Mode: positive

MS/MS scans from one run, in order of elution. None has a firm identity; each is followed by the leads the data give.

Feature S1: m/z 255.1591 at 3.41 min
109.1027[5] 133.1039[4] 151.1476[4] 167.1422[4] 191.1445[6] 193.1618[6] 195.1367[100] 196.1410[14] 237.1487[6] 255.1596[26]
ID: Best ion formula, uncertain: C14H23O4+. This scan alone may not settle the call. Confidence 0.81.
Assigned peaks: 151.1476: C11H19+ | 195.1367: C12H19O2+ | 237.1487: C14H21O3+ | 255.1596: precursor

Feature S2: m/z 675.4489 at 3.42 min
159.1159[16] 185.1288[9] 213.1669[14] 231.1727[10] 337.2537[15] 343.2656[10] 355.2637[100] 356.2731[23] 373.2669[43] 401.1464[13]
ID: Best ion formula, uncertain: C39H63O9+. Confidence 0.62.
Assigned peaks: 159.1159: C12H15+ | 231.1727: C16H23O+ | 337.2537: C24H33O+ | 355.2637: C24H35O2+
Possible structures for C39H62O9 [M+H]+ (probability): CC(CCC(=O)O)C1CCC2C3C(O)CC4CC(OC5OC6OC7(C)CCC8C(C)CCC(C5C)C68OO7)CCC4(C)C3CC(O)C12C, p=0.38 | CC(CCC(=O)O)C1CCC2C3C(O)C(O)C4CC(OC5OC6OC7(C)CCC8C(C)CCC(C5C)C68OO7)CCC4(C)C3CCC12C, p=0.03 | none of these, p=0.59

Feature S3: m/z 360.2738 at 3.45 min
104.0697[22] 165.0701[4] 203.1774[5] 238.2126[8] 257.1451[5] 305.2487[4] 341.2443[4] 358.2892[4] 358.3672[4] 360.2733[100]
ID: Best ion formula, uncertain: C19H38NO5+. This scan alone may not settle the call.

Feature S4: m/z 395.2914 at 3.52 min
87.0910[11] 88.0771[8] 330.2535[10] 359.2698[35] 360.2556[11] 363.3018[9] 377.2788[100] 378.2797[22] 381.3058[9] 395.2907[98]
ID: Best ion formula, uncertain: C22H39N2O4+. Confidence 0.83.
Assigned peaks: 87.0910: C4H11N2+ | 359.2698: C22H35N2O2+ | 377.2788: C22H37N2O3+ | 395.2907: precursor

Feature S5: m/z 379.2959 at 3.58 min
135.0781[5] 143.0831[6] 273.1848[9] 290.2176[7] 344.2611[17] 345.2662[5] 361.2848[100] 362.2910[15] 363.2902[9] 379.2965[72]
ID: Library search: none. Candidate ion formulas, none certain: C22H39N2O3+ 0.87. Top candidate: [M+H]+ of C22H38N2O3. Mass differences fit H2O to 361.2848.

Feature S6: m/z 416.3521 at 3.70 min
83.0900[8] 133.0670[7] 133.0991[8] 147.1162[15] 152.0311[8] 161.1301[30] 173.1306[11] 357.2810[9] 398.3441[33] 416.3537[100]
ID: Best ion formula, uncertain: C27H46NO2+.

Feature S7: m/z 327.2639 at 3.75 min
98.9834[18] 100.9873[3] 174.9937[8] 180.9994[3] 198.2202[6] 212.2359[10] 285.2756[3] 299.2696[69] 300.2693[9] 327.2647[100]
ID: Best ion formula, uncertain: C18H35N2O3+. Confidence 0.61.
Assigned peaks: 212.2359: C14H30N+ | 299.2696: C17H35N2O2+ | 327.2647: precursor

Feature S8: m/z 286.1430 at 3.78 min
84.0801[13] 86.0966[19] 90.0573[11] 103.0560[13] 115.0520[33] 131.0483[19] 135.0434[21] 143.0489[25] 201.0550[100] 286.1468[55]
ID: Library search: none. No formula scored well. Small ions: 86.0966 C5H12N+, 84.0801 C5H10N+. Possible markers: 86.0966 (leucine or isoleucine immonium).

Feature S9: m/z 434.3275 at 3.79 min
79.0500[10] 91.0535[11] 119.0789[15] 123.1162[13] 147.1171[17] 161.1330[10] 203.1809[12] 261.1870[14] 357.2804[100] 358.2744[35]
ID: Best ion formula, uncertain: C26H44NO4+.

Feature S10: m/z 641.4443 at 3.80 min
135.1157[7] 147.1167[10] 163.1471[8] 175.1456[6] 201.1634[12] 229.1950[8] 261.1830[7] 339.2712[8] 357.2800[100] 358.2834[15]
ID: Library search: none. No formula scored well. Small ions: 163.1471 C12H19+, 147.1167 C11H15+.

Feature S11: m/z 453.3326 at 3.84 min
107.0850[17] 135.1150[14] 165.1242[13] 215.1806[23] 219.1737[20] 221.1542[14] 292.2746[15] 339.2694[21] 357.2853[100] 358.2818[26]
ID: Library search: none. Candidate ion formulas, none certain: C25H45N2O5+ 0.45. Small ions: 107.0850 C8H11+.

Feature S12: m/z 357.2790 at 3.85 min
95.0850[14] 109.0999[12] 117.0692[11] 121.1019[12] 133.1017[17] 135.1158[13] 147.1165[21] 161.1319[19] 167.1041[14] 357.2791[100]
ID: Ion formula C24H37O2+; adduct and structure open.

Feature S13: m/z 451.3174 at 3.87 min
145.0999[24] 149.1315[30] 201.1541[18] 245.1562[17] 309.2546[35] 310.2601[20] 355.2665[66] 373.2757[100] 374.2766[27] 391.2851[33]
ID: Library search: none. No formula scored well. Small ions: 149.1315 C11H17+.

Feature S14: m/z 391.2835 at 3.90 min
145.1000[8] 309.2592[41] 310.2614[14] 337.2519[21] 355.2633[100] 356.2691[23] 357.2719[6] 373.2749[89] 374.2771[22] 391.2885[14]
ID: Ion formula C24H39O4+; adduct and structure open. This scan alone may not settle the call. Confidence 0.94.
Assigned peaks: 145.1000: C11H13+ | 337.2519: C24H33O+ | 355.2633: C24H35O2+ | 373.2749: C24H37O3+

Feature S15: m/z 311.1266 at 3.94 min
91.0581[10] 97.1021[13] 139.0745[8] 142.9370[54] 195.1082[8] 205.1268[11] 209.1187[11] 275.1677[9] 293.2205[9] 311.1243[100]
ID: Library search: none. No formula scored well.

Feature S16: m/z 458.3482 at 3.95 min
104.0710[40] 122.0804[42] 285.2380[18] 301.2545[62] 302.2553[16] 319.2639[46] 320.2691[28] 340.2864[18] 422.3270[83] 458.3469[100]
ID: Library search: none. No formula scored well. Mass differences fit 2 H2O to 422.3270. Small ions: 122.0804 C4H12NO3+, 104.0710 C4H10NO2+.

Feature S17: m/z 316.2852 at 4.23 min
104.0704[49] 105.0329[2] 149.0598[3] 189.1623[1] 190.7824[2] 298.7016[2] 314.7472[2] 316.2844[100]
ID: Best ion formula, uncertain: C18H38NO3+. Confidence 0.86.
Assigned peaks: 104.0704: C4H10NO2+ | 316.2844: precursor

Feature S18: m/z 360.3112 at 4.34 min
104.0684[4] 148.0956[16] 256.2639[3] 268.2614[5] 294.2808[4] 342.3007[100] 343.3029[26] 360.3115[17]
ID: Best ion formula, uncertain: C20H42NO4+. This scan alone may not settle the call. Confidence 0.73.
Assigned peaks: 148.0956: C6H14NO3+ | 342.3007: C20H40NO3+ | 360.3115: precursor

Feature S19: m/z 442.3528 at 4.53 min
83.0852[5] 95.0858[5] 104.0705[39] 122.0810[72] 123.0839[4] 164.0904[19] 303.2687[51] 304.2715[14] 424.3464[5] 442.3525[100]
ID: Best ion formula, uncertain: C25H48NO5+. This scan alone may not settle the call. Confidence 0.74.
Assigned peaks: 83.0852: C6H11+ | 95.0858: C7H11+ | 104.0705: C4H10NO2+ | 122.0810: C4H12NO3+ | 442.3525: precursor

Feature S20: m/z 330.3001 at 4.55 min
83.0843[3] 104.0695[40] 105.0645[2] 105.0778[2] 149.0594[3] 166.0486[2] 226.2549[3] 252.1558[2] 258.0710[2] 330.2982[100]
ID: Best ion formula, uncertain: C19H40NO3+. Confidence 0.74.
Assigned peaks: 104.0695: C4H10NO2+ | 330.2982: precursor

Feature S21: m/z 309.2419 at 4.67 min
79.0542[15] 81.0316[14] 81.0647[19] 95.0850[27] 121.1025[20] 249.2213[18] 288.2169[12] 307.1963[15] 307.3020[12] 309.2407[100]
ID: Best ion formula, uncertain: C19H33O3+.

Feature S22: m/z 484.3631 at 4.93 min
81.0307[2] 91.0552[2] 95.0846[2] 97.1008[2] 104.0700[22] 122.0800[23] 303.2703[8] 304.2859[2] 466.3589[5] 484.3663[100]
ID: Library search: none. No formula scored well. Small ions: 104.0700 C4H10NO2+, 97.1008 C7H13+, 95.0846 C7H11+.

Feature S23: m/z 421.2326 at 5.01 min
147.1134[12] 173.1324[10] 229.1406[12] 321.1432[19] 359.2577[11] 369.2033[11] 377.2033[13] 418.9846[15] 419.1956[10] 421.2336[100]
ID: Tentatively Tri(butoxyethyl)phosphate, CCCCOCCOP(=O)(OCCOCCCC)OCCOCCCC or a related isomer (C18H39O7P, [M+Na]+).

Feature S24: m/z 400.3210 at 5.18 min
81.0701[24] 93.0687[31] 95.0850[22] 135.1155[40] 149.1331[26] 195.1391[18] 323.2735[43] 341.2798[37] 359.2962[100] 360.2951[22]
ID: Ion formula C26H42NO2+; adduct and structure open. Another ion of the same compound would help confirm this.

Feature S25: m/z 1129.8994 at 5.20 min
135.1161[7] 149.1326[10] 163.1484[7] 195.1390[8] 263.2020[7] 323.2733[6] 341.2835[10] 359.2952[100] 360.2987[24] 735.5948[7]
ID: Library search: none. No formula scored well. Small ions: 163.1484 C12H19+, 149.1326 C11H17+, 135.1161 C10H15+.

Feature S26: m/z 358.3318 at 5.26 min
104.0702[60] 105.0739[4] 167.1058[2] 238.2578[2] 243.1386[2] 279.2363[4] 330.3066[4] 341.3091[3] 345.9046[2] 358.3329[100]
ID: Best ion formula, uncertain: C21H44NO3+. Confidence 0.83.
Assigned peaks: 104.0702: C4H10NO2+ | 358.3329: precursor

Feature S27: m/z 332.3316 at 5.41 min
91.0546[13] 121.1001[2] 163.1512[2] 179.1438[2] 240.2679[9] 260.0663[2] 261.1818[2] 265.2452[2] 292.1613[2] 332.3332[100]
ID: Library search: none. Candidate ion formulas, none certain: C23H42N+ 0.32. Small ions: 121.1001 C9H13+, 91.0546 C7H7+. Possible markers: 91.0546 (benzyl or tropylium).

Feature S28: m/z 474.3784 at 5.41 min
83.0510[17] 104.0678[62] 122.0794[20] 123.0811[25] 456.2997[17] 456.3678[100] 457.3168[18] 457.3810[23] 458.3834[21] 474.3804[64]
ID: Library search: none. No formula scored well. Mass differences fit H2O to 456.3678. Small ions: 123.0811 C8H11O+.

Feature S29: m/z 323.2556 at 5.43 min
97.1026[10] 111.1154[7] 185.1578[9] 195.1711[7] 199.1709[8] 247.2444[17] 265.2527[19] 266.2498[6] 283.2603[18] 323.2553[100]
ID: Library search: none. No formula scored well.

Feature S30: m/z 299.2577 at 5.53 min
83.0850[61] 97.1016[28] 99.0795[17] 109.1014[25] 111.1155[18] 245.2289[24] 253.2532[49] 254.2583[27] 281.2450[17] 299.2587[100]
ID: Ion formula C18H35O3+; adduct and structure open.

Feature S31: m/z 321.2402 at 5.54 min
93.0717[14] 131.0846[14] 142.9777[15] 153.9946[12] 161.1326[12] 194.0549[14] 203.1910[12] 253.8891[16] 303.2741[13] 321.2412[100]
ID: Best ion formula, uncertain: C18H34NaO3+. Another ion of the same compound would help confirm this.

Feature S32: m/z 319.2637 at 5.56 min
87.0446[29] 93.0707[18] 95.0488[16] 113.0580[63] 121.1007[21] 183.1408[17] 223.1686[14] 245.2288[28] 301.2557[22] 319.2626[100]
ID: Best ion formula, uncertain: C21H35O2+.

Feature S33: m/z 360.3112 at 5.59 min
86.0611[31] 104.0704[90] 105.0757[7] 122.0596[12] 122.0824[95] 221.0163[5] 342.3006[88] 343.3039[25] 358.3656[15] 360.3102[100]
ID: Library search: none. No formula scored well. Mass differences fit H2O to 342.3006. Small ions: 104.0704 C4H10NO2+.

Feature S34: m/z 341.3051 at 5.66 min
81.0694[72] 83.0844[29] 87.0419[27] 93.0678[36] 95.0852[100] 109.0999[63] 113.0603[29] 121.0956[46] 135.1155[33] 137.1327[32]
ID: Ion formula C21H41O3+; adduct and structure open.
